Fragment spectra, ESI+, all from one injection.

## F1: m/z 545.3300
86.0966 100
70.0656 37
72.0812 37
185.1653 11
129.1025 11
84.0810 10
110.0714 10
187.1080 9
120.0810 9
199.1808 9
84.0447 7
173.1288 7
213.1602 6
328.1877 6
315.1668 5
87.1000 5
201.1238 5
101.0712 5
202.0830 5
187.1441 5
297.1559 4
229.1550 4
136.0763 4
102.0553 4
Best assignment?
Tentative composition C24H45N6O8+. This spectrum alone may not be enough to confirm it. Observed at 177 s.
Peaks: 328.1877 = C15H26N3O5+; 315.1668 = C13H23N4O5+; 229.1550 = C11H21N2O3+; 213.1602 = C11H21N2O2+; 202.0830 = C7H12N3O4+; 201.1238 = C9H17N2O3+; 199.1808 = C11H23N2O+; 187.1441 = C9H19N2O2+; 187.1080 = C8H15N2O3+; 185.1653 = C10H21N2O+; 173.1288 = C8H17N2O2+; 136.0763 = C8H10NO+; 129.1025 = C6H13N2O+; 120.0810 = C8H10N+; 110.0714 = C5H8N3+; 102.0553 = C4H8NO2+; 101.0712 = C4H9N2O+; 86.0966 = C5H12N+; 84.0810 = C5H10N+; 84.0447 = C4H6NO+; 72.0812 = C4H10N+; 70.0656 = C4H8N+

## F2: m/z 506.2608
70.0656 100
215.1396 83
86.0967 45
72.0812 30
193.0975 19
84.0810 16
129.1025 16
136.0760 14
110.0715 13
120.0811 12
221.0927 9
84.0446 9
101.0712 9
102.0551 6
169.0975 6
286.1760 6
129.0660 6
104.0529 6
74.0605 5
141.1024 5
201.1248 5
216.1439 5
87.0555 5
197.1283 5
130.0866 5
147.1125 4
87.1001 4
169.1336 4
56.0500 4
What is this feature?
Tentative composition C22H37N5NaO7+. Another ion of the same compound would help confirm this. Observed at 142 s.
Peaks: 286.1760 = C13H24N3O4+; 221.0927 = C11H13N2O3+; 215.1396 = C10H19N2O3+; 201.1248 = C12H18NaO+; 197.1283 = C10H17N2O2+; 193.0975 = C10H13N2O2+; 169.1336 = C9H17N2O+; 169.0975 = C8H13N2O2+; 147.1125 = C6H15N2O2+; 141.1024 = C7H13N2O+; 136.0760 = C8H10NO+; 130.0866 = C6H12NO2+; 129.1025 = C6H13N2O+; 129.0660 = C5H9N2O2+; 120.0811 = C8H10N+; 110.0715 = C5H8N3+; 102.0551 = C4H8NO2+; 101.0712 = C4H9N2O+; 87.0555 = C3H7N2O+; 86.0967 = C5H12N+; 84.0810 = C5H10N+; 84.0446 = C4H6NO+; 74.0605 = C3H8NO+; 72.0812 = C4H10N+; 70.0656 = C4H8N+; 56.0500 = C3H6N+

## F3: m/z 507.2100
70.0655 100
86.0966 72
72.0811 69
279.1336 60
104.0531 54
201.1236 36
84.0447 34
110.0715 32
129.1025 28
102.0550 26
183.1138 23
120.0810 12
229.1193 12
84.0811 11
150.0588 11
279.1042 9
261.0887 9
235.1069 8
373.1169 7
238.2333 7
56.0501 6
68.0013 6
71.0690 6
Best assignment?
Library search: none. No confident formula. Fragments with one fitting formula: 129.1025 C6H13N2O+, 120.0810 C8H10N+, 110.0715 C5H8N3+, 102.0550 C4H8NO2+, 86.0966 C5H12N+, 84.0811 C5H10N+, 84.0447 C4H6NO+, 72.0811 C4H10N+, 70.0655 C4H8N+, 56.0501 C3H6N+. Observed at 112 s.

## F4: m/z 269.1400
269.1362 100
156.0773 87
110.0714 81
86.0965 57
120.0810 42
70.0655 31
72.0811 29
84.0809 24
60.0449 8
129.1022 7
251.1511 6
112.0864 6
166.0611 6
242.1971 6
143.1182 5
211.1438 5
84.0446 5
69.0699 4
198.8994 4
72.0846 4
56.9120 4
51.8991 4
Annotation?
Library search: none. No confident formula. Fragments with one fitting formula: 143.1182 C7H15N2O+, 129.1022 C6H13N2O+, 120.0810 C8H10N+, 110.0714 C5H8N3+, 86.0965 C5H12N+, 84.0809 C5H10N+, 84.0446 C4H6NO+, 72.0811 C4H10N+, 70.0655 C4H8N+, 60.0449 C2H6NO+. Observed at 106 s.

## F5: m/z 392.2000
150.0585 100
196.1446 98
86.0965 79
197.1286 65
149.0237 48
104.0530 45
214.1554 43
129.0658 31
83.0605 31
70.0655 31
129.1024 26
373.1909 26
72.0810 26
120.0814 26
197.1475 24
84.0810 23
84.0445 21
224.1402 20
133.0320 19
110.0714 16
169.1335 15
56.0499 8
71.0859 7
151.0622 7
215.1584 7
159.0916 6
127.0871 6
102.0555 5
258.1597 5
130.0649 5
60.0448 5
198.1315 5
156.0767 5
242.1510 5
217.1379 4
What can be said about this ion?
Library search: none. Ranked ion formulas (unconfirmed): C20H30N3O3S+ (92% of fragment height). If right, neutral C20H29N3O3S, [M+H]+. Under C20H30N3O3S+: assigned ions: 258.1597 C15H20N3O+, 242.1510 C11H20N3O3+, 224.1402 C11H18N3O2+, 217.1379 C10H21N2OS+, 214.1554 C10H20N3O2+, 197.1286 C10H17N2O2+, 196.1446 C10H18N3O+, 169.1335 C9H17N2O+, 159.0916 C10H11N2+, 156.0767 C6H10N3O2+, 150.0585 C5H12NO2S+, 149.0237 C8H5O3+, 133.0320 C5H9O2S+, 130.0649 C9H8N+, 129.1024 C6H13N2O+, 129.0658 C5H9N2O2+, 127.0871 C6H11N2O+, 120.0814 C8H10N+, 110.0714 C5H8N3+, 104.0530 C4H10NS+, 102.0555 C4H8NO2+, 86.0965 C5H12N+, 84.0810 C5H10N+, 84.0445 C4H6NO+, 83.0605 C4H7N2+, 72.0810 C4H10N+, 71.0859 C5H11+, 70.0655 C4H8N+, 60.0448 C2H6NO+, 56.0499 C3H6N+. Observed at 99 s.

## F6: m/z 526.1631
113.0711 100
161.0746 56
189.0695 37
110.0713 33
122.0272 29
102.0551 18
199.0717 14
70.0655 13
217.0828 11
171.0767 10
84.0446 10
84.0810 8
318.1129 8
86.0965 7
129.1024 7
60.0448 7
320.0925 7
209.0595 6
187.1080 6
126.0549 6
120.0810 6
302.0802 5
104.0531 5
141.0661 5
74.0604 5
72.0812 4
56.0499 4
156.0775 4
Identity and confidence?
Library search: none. No confident formula. Fragments with one fitting formula: 171.0767 C7H11N2O3+, 129.1024 C6H13N2O+, 126.0549 C6H8NO2+, 120.0810 C8H10N+, 113.0711 C5H9N2O+, 110.0713 C5H8N3+, 102.0551 C4H8NO2+, 86.0965 C5H12N+, 84.0810 C5H10N+, 84.0446 C4H6NO+, 70.0655 C4H8N+, 60.0448 C2H6NO+. Observed at 35 s.

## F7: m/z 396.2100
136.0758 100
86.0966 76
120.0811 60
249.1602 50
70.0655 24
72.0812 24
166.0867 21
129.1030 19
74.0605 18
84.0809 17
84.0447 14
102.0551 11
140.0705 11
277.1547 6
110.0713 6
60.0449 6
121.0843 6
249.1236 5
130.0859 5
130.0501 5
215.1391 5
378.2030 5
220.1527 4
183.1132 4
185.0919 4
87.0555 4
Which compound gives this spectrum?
Likely formula C17H31N3O6 ([M+Na]+, ion C17H31N3NaO6+). Another ion of the same compound would help confirm this. Observed at 85 s.
Peaks: 277.1547 = C15H21N2O3+; 249.1602 = C14H21N2O2+; 215.1391 = C10H19N2O3+; 185.0919 = C8H13N2O3+; 183.1132 = C9H15N2O2+; 166.0867 = C9H12NO2+; 140.0705 = C7H10NO2+; 136.0758 = C8H10NO+; 130.0859 = C6H12NO2+; 130.0501 = C5H8NO3+; 129.1030 = C6H13N2O+; 120.0811 = C8H10N+; 110.0713 = C5H8N3+; 102.0551 = C4H8NO2+; 87.0555 = C3H7N2O+; 86.0966 = C5H12N+; 84.0809 = C5H10N+; 84.0447 = C4H6NO+; 74.0605 = C3H8NO+; 72.0812 = C4H10N+; 70.0655 = C4H8N+; 60.0449 = C2H6NO+

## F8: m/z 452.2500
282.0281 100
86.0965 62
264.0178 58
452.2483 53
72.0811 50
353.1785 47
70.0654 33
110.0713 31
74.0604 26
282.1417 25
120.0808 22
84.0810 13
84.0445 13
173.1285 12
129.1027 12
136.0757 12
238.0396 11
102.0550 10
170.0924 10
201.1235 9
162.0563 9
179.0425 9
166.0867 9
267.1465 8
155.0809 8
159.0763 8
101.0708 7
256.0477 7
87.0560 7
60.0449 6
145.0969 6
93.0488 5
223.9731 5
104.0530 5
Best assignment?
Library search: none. No confident formula. Fragments with one fitting formula: 173.1285 C8H17N2O2+, 170.0924 C7H12N3O2+, 166.0867 C9H12NO2+, 159.0763 C6H11N2O3+, 145.0969 C6H13N2O2+, 136.0757 C8H10NO+, 129.1027 C6H13N2O+, 120.0808 C8H10N+, 110.0713 C5H8N3+, 102.0550 C4H8NO2+, 101.0708 C4H9N2O+, 87.0560 C3H7N2O+, 86.0965 C5H12N+, 84.0810 C5H10N+, 84.0445 C4H6NO+, 74.0604 C3H8NO+, 72.0811 C4H10N+, 70.0654 C4H8N+, 60.0449 C2H6NO+. Observed at 94 s.

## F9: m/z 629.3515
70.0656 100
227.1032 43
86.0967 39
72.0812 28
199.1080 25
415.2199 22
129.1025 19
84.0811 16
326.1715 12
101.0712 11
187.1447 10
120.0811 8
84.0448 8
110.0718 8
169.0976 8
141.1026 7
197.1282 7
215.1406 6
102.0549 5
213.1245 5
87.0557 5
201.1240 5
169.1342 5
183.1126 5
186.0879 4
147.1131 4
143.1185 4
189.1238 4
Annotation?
Tentative composition C28H49N6O10+. Another ion of the same compound would help confirm this. Observed at 161 s.
Peaks: 415.2199 = C18H31N4O7+; 326.1715 = C15H24N3O5+; 227.1032 = C10H15N2O4+; 213.1245 = C10H17N2O3+; 201.1240 = C9H17N2O3+; 199.1080 = C9H15N2O3+; 197.1282 = C10H17N2O2+; 189.1238 = C8H17N2O3+; 187.1447 = C9H19N2O2+; 186.0879 = C7H12N3O3+; 183.1126 = C9H15N2O2+; 169.1342 = C9H17N2O+; 169.0976 = C8H13N2O2+; 147.1131 = C6H15N2O2+; 143.1185 = C7H15N2O+; 141.1026 = C7H13N2O+; 129.1025 = C6H13N2O+; 120.0811 = C8H10N+; 110.0718 = C5H8N3+; 102.0549 = C4H8NO2+; 101.0712 = C4H9N2O+; 87.0557 = C3H7N2O+; 86.0967 = C5H12N+; 84.0811 = C5H10N+; 84.0448 = C4H6NO+; 72.0812 = C4H10N+; 70.0656 = C4H8N+

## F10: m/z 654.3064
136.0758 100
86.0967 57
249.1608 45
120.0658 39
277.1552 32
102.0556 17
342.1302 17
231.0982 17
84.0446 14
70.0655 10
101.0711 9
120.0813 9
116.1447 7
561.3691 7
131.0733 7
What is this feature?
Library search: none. No confident formula. Fragments with one fitting formula: 136.0758 C8H10NO+, 120.0813 C8H10N+, 120.0658 C4H10NO3+, 102.0556 C4H8NO2+, 101.0711 C4H9N2O+, 86.0967 C5H12N+, 84.0446 C4H6NO+, 70.0655 C4H8N+. Observed at 64 s.

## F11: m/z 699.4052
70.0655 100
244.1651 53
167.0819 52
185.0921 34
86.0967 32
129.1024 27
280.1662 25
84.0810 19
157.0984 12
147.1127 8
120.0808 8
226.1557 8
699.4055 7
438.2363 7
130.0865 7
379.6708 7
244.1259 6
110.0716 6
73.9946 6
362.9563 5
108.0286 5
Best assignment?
Tentative composition C31H55N8O10+. Observed at 124 s.
Peaks: 699.4055 = C31H55N8O10+ (precursor); 438.2363 = C20H32N5O6+; 280.1662 = C14H22N3O3+; 244.1651 = C11H22N3O3+; 244.1259 = C5H18N5O6+; 226.1557 = C11H20N3O2+; 185.0921 = C8H13N2O3+; 167.0819 = C8H11N2O2+; 157.0984 = C7H13N2O2+; 147.1127 = C6H15N2O2+; 130.0865 = C6H12NO2+; 129.1024 = C6H13N2O+; 120.0808 = C8H10N+; 110.0716 = C5H8N3+; 108.0286 = C2H6NO4+; 86.0967 = C5H12N+; 84.0810 = C5H10N+; 70.0655 = C4H8N+

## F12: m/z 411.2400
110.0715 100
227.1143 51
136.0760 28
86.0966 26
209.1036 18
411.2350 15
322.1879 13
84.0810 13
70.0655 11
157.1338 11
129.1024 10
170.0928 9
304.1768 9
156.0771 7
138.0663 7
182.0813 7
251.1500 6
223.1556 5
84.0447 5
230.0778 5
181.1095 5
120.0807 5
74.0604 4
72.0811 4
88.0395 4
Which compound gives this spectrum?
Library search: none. Ranked ion formulas (unconfirmed): C23H31N4O3+ (88% of fragment height). Fragments with one fitting formula: 170.0928 C7H12N3O2+, 157.1338 C8H17N2O+, 156.0771 C6H10N3O2+, 138.0663 C6H8N3O+, 136.0760 C8H10NO+, 129.1024 C6H13N2O+, 110.0715 C5H8N3+, 86.0966 C5H12N+, 84.0810 C5H10N+, 70.0655 C4H8N+. Observed at 27 s.

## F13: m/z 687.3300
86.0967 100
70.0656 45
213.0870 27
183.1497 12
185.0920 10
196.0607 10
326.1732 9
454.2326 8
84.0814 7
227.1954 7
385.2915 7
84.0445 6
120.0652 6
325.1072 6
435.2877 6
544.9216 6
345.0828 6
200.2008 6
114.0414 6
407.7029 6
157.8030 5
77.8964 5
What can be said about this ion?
Tentative composition C28H47N8O12+. Observed at 46 s.
Peaks: 454.2326 = C25H32N3O5+; 385.2915 = C18H37N6O3+; 326.1732 = C16H20N7O+; 213.0870 = C9H13N2O4+; 200.2008 = C12H26NO+; 196.0607 = C9H10NO4+; 185.0920 = C8H13N2O3+; 183.1497 = C10H19N2O+; 120.0652 = C4H10NO3+; 86.0967 = C5H12N+; 84.0814 = C5H10N+; 84.0445 = C4H6NO+; 70.0656 = C4H8N+

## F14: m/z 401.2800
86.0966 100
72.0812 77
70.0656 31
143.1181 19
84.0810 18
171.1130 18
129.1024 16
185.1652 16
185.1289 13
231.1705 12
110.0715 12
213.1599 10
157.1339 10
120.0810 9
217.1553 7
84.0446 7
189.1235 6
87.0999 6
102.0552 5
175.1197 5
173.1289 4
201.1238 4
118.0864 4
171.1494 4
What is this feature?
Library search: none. Ranked ion formulas (unconfirmed): C24H37N2O3+ (90% of fragment height). If right, neutral C24H36N2O3, [M+H]+. Under C24H37N2O3+: fragment formulas: 231.1705 C11H23N2O3+, 217.1553 C10H21N2O3+, 213.1599 C11H21N2O2+, 201.1238 C9H17N2O3+, 189.1235 C8H17N2O3+, 185.1652 C10H21N2O+, 185.1289 C9H17N2O2+, 173.1289 C8H17N2O2+, 171.1494 C9H19N2O+, 171.1130 C8H15N2O2+, 157.1339 C8H17N2O+, 143.1181 C7H15N2O+, 129.1024 C6H13N2O+, 120.0810 C8H10N+, 118.0864 C5H12NO2+, 102.0552 C4H8NO2+, 86.0966 C5H12N+, 84.0810 C5H10N+, 84.0446 C4H6NO+, 72.0812 C4H10N+, 70.0656 C4H8N+. Observed at 159 s.

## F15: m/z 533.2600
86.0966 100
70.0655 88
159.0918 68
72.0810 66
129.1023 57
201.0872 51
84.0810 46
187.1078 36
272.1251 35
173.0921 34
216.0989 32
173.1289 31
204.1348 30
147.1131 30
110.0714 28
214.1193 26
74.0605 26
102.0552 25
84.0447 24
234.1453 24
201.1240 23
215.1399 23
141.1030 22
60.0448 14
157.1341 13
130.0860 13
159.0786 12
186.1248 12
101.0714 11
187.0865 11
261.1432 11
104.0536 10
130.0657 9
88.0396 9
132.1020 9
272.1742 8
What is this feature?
[2M+H]+ of C13H18N2O4; a weak lead is H-Thr-Phe-OH, CC(O)C(N)C(=O)NC(Cc1ccccc1)C(=O)O or something close to it. Another ion of the same compound would help confirm this. Observed at 59 s.
Peaks: 272.1251 = C11H18N3O5+; 234.1453 = C9H20N3O4+; 216.0989 = C8H14N3O4+; 215.1399 = C10H19N2O3+; 214.1193 = C9H16N3O3+; 204.1348 = C8H18N3O3+; 201.1240 = C9H17N2O3+; 201.0872 = C8H13N2O4+; 187.1078 = C8H15N2O3+; 187.0865 = C11H11N2O+; 186.1248 = C8H16N3O2+; 173.1289 = C8H17N2O2+; 173.0921 = C7H13N2O3+; 159.0918 = C10H11N2+; 159.0786 = C9H9N3+•; 157.1341 = C8H17N2O+; 147.1131 = C6H15N2O2+; 141.1030 = C7H13N2O+; 132.1020 = C6H14NO2+; 130.0860 = C6H12NO2+; 130.0657 = C9H8N+; 129.1023 = C6H13N2O+; 110.0714 = C5H8N3+; 102.0552 = C4H8NO2+; 101.0714 = C4H9N2O+; 88.0396 = C3H6NO2+; 86.0966 = C5H12N+; 84.0810 = C5H10N+; 84.0447 = C4H6NO+; 74.0605 = C3H8NO+; 72.0810 = C4H10N+; 70.0655 = C4H8N+; 60.0448 = C2H6NO+

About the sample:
Organism or sample type: Mus musculus
Acquired on: Q Exactive
Run details: material: jejunum; extract: methanol-water (1:1); method: reverse phase C18, positive ESI, Q Exactive
Project: ABX 3D Mouse Plates 1-16
Tags: 3DMouse
